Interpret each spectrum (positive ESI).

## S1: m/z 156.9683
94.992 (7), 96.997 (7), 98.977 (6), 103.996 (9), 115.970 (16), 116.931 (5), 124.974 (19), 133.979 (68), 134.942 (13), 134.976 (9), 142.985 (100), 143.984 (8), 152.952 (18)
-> Reads as inorganic or metal-containing ion. RT 1.6 min.

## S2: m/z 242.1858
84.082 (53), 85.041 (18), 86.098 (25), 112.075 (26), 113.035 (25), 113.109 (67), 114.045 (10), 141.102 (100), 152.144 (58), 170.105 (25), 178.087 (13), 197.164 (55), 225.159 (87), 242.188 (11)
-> Precursor loses NH3 to 225.159, CH3NO to 197.164. RT 2.7 min.

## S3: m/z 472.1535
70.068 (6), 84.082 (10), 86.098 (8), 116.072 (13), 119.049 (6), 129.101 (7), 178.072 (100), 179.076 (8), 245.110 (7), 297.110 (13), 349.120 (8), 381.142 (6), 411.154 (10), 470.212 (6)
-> No annotation. RT 3.0 min.

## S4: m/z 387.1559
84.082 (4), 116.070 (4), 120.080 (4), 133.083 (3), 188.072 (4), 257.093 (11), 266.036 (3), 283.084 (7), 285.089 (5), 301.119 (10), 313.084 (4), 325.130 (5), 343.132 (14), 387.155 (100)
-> Low-mass fragments fit 116.070 C5H10NO2+. RT 3.3 min.

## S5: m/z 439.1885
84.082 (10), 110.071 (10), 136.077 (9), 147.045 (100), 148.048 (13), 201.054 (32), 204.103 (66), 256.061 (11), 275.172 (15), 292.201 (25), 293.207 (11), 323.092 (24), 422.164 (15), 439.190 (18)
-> Low-mass fragments fit 110.071 C5H8N3+. RT 3.7 min.

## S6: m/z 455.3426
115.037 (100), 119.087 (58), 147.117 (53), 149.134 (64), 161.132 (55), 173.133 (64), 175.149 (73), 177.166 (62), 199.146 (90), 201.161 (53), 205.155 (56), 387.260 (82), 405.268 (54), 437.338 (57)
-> Low-mass fragments fit 173.133 C13H17+, 161.132 C12H17+, 147.117 C11H15+. RT 7.6 min.

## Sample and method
Species: Mus musculus
MS platform: maXis
Study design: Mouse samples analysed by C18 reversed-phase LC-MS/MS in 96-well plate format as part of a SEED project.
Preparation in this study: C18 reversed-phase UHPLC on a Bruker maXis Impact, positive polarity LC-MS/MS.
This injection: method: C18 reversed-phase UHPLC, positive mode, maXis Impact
Dataset: SEED - select analysis files
Accession: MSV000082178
